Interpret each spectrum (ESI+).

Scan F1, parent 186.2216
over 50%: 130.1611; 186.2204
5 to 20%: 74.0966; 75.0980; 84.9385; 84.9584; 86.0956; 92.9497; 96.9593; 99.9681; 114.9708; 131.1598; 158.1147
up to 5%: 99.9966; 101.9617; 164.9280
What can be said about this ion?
Ion formula C12H28N+; adduct and structure open. Much of the strong signal is not assigned to this ion. RT 13.0 min.

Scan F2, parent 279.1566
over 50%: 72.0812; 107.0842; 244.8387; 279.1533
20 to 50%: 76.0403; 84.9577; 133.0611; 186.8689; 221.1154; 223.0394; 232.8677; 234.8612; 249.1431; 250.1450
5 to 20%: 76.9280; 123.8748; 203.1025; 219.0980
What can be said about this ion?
Small ions: 76.0403 C2H6NO2+, 72.0812 C4H10N+. RT 13.2 min.

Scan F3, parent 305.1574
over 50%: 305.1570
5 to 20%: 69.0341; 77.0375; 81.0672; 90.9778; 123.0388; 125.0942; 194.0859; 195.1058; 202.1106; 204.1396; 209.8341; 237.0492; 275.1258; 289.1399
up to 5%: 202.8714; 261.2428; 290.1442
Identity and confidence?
Losses from the precursor: C6H12O6 to 125.0942. Small ions: 69.0341 C4H5O+. RT 12.9 min.

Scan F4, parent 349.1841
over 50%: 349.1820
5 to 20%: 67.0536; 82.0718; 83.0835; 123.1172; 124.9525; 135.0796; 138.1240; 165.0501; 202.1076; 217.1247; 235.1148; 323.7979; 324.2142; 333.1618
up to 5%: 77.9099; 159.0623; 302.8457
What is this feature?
Small ions: 123.1172 C9H15+, 67.0536 C5H7+. RT 12.8 min.

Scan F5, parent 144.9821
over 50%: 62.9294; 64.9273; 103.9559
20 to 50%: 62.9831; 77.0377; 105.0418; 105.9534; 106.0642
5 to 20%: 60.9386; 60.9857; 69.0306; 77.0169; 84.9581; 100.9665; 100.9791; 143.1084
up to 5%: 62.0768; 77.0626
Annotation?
Reads as inorganic or metal-containing ion. Estimated probability 0.80. RT 12.9 min.

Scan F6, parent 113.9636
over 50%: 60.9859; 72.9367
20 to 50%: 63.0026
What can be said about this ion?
Reads as inorganic or metal-containing ion. This scan alone may not settle the call. Estimated probability 0.78. RT 13.3 min.

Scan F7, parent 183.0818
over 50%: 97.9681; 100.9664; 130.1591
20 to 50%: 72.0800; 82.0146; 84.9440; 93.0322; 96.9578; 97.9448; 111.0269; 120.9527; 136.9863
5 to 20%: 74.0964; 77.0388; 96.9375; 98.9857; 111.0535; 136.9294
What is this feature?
Small ions: 77.0388 C6H5+. RT 12.9 min.

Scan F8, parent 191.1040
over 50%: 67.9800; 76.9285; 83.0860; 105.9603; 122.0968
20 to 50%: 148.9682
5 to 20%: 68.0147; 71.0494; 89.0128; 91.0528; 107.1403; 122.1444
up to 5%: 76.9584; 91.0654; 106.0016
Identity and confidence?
Tentative composition C10H16NaO2+. This scan alone may not settle the call. Much of the strong signal is not assigned to this ion. RT 13.1 min.

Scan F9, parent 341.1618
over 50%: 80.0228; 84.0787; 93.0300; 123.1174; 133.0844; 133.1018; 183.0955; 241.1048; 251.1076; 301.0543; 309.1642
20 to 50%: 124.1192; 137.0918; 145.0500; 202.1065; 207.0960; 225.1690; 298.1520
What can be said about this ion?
Small ions: 133.1018 C10H13+, 123.1174 C9H15+. RT 12.9 min.

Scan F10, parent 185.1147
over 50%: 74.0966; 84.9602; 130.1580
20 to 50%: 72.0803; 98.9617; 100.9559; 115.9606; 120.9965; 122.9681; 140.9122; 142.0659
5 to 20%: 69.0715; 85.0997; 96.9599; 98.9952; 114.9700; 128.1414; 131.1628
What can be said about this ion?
Tentative composition C8H18NaO3+. Another ion of the same compound would help confirm this. Much of the strong signal is not assigned to this ion. RT 13.0 min.

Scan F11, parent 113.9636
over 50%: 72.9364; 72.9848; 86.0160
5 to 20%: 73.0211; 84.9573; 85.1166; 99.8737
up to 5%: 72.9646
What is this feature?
Reads as inorganic or metal-containing ion. Estimated probability 0.80. RT 12.8 min.

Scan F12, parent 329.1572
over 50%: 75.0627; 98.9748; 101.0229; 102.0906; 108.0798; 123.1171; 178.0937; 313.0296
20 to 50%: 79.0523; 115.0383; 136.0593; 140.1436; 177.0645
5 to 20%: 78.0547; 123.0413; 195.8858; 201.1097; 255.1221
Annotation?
Small ions: 140.1436 C9H18N+, 123.1171 C9H15+, 115.0383 C5H7O3+, 101.0229 C4H5O3+, 78.0547 C2H8NO2+. RT 12.8 min.

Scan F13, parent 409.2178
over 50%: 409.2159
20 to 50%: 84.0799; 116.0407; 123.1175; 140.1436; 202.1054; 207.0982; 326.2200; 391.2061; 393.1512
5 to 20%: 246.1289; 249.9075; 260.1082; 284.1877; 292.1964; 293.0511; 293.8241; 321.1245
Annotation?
Losses from the precursor: H2O to 391.2061. Small ions: 140.1436 C9H18N+, 123.1175 C9H15+, 84.0799 C5H10N+. Possible markers: 84.0799 (lysine or pipecolate immonium). RT 13.1 min.

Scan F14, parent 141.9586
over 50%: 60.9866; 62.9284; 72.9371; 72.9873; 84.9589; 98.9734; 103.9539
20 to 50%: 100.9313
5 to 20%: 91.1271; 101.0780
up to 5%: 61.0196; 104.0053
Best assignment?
Reads as inorganic or metal-containing ion. Estimated probability 0.80. RT 13.0 min.

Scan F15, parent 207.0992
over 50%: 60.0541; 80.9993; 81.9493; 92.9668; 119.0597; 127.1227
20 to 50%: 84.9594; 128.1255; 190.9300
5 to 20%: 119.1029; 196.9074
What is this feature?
Small ions: 127.1227 C7H15N2+. RT 12.7 min.

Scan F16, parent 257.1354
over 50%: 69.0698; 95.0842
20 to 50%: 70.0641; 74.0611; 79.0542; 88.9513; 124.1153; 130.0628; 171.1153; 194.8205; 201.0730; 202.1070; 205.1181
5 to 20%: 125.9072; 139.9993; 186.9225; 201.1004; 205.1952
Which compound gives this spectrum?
Losses from the precursor: C4H8 to 201.0730. Small ions: 79.0542 C6H7+, 69.0698 C5H9+. RT 13.0 min.

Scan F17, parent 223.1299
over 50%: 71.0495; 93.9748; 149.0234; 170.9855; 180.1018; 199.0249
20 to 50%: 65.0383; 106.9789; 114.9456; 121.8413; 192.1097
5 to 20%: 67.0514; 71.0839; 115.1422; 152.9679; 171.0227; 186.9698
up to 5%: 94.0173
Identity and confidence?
Small ions: 71.0495 C4H7O+. RT 13.0 min.

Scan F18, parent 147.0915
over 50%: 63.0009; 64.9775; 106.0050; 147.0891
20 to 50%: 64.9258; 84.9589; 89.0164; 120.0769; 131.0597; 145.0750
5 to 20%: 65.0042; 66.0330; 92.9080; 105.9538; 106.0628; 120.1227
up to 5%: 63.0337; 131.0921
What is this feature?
Small ions: 131.0597 C8H7N2+, 66.0330 C4H4N+. RT 12.8 min.

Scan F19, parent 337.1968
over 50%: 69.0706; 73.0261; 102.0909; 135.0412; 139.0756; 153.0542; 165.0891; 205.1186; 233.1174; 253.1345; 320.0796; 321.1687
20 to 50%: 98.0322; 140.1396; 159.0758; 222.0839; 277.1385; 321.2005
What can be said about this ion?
Small ions: 159.0758 C6H11N2O3+, 69.0706 C5H9+. RT 13.3 min.

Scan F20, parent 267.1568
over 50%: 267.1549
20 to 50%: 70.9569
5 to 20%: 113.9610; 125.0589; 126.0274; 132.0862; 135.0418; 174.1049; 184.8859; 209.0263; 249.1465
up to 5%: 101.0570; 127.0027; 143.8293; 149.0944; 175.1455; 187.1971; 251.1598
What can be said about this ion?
Losses from the precursor: H2O to 249.1465. RT 13.1 min.

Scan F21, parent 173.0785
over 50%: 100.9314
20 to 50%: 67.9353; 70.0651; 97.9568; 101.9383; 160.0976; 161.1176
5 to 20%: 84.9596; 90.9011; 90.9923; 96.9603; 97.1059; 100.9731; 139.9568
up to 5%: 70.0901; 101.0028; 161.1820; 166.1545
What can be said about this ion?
Reads as inorganic or metal-containing ion. This scan alone may not settle the call. Estimated probability 0.78. RT 13.0 min.

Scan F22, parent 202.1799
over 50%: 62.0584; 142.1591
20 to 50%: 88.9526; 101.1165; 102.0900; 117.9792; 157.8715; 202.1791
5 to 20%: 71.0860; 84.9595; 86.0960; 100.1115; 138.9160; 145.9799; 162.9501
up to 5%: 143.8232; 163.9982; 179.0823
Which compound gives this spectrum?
Ion formula C11H24NO2+; adduct and structure open. Much of the strong signal is not assigned to this ion. RT 13.2 min.

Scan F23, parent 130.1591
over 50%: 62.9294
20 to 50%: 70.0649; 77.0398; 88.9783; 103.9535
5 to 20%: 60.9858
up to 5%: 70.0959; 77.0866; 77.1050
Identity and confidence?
Tentative composition C8H20N+. This scan alone may not settle the call. Much of the strong signal is not assigned to this ion. RT 13.2 min.

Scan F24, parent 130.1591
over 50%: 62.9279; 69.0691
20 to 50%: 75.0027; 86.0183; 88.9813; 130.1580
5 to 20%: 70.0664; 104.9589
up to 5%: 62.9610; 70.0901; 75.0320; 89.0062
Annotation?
Tentative composition C8H20N+. Much of the strong signal is not assigned to this ion. RT 12.7 min.

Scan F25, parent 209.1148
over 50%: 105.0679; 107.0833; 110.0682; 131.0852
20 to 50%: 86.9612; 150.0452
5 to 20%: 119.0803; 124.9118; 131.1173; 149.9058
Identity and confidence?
Tentative composition C10H18NaO3+. Estimated probability 0.73. RT 13.2 min.
Peak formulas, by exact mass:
  131.0852 C10H11+

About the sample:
Source: Homo sapiens
MS platform: 6540 Q-TOF LC/MS
Study design: Human MAIT cells from healthy donors were stimulated for 16 h with cytokines (IL-12/IL-18), anti-CD3/CD28 antibodies or both, and compared with unstimulated cells. The study asks how TCR-dependent and TCR-independent stimulation change the intracellular metabolome.
Treatment: anti-CD3/CD28 antibodies
Material: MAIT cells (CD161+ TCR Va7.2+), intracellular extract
Time: 16 h
Data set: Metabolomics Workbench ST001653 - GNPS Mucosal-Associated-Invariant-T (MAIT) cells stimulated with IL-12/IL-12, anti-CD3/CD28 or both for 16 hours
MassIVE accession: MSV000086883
